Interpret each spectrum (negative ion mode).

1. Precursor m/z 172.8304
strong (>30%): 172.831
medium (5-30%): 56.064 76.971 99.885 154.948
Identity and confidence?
Reads as inorganic or metal-containing ion. Estimated probability 0.65. Elutes at 5.4 min. Collision energy 77.

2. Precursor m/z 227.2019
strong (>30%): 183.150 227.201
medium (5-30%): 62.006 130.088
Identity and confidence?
Composition C14H27O2-; not identified further. The spectrum may be mixed. Elutes at 5.3 min. Collision energy 77.

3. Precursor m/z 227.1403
strong (>30%): 130.087 [C6H12NO2-] 227.140 [C11H19N2O3- (precursor)]
medium (5-30%): 96.130 156.031 183.150 [C10H19N2O-]
Annotation?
Tentative composition C11H19N2O3-. Likely class: Carboxylic acids and derivatives. Estimated probability 0.81. Elutes at 5.3 min. Collision energy 77.

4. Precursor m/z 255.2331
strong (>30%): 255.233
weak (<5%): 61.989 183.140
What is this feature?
Composition C16H31O2-; not identified further. This scan alone may not settle the call. Elutes at 5.3 min. Collision energy 77.

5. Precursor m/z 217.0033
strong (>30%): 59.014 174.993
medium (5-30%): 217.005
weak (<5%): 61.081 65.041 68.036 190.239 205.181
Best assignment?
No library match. Tentative formulas, best first: C4H11O6P2-, score 0.39. Precursor loses C2H2O to 174.993. Elutes at 5.3 min. Collision energy 77.

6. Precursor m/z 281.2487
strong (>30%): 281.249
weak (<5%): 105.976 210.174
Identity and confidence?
Tentative composition C18H33O2-. This scan alone may not settle the call. Elutes at 5.3 min. Collision energy 77.

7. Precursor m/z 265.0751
strong (>30%): 59.014 [C2H3O2-]
medium (5-30%): 71.028 75.925 83.038 96.961 [HO4S-]
Which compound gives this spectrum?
Ion C10H17O6S-, likely [M-H]- of C10H18O6S; structure open. Estimated probability 0.74. Elutes at 5.3 min. Collision energy 77.

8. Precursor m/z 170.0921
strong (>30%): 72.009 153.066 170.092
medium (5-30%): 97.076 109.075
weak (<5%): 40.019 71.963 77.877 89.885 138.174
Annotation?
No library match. Formula: undetermined. Precursor loses NH3 to 153.066. Elutes at 5.3 min. Collision energy 77.

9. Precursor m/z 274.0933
strong (>30%): 89.025 [C3H5O3-] 274.095 [C11H16NO7- (precursor)]
medium (5-30%): 65.926 256.113
Annotation?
Tentatively CC(O)=NC1C2OCC(O2)C(O)C1OC(C)C(=O)O (C11H17NO7, [M-H]-). Estimated probability 0.56. Elutes at 5.3 min. Collision energy 77.
Structure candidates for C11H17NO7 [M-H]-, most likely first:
  CC(O)=NC1C2OCC(O2)C(O)C1OC(C)C(=O)O: 0.56
  CC(=O)NC1C2COC(O2)C(O)C1OC(C)C(=O)O: 0.04
  none of these: 0.40

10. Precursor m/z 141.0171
strong (>30%): 59.014 [C2H3O2-]
Annotation?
Tentative composition C4H6NaO4-. This ion alone may not settle the call. Estimated probability 0.88. Elutes at 5.3 min. Collision energy 77.

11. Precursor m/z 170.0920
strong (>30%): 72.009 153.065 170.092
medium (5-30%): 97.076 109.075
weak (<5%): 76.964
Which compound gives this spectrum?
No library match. Formula: undetermined. Precursor loses NH3 to 153.065. Elutes at 5.3 min. Collision energy 77.

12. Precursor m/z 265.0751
strong (>30%): 59.014 [C2H3O2-] 96.960 [HO4S-]
medium (5-30%): 79.957 79.993 209.870
Best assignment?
Ion C10H17O6S-, likely [M-H]- of C10H18O6S; structure open. This scan alone may not settle the call. Estimated probability 0.73. Elutes at 5.3 min. Collision energy 77.

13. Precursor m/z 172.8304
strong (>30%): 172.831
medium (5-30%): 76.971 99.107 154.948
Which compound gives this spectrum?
Reads as inorganic or metal-containing ion. This scan alone may not settle the call. Estimated probability 0.78. Elutes at 5.3 min. Collision energy 77.

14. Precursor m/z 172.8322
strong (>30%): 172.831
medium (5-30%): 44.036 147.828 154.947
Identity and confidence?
Reads as inorganic or metal-containing ion. This scan alone may not settle the call. Estimated probability 0.78. Elutes at 5.3 min. Collision energy 77.

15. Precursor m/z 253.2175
strong (>30%): 253.218 [C16H29O2- (precursor)]
medium (5-30%): 209.154 [C13H21O2-]
weak (<5%): 203.851
What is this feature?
Ion C16H29O2-, likely [M-H]- of C16H30O2; structure open. This scan alone may not settle the call. Estimated probability 0.73. Elutes at 5.3 min. Collision energy 77.

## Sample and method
Source: Escherichia coli
Acquired on: Thermo Orbitrap Exploris 240
Sample: dose: 4x MIC; material: bacterial cell pellet; time: 0 h; strain: clinical isolate
Study: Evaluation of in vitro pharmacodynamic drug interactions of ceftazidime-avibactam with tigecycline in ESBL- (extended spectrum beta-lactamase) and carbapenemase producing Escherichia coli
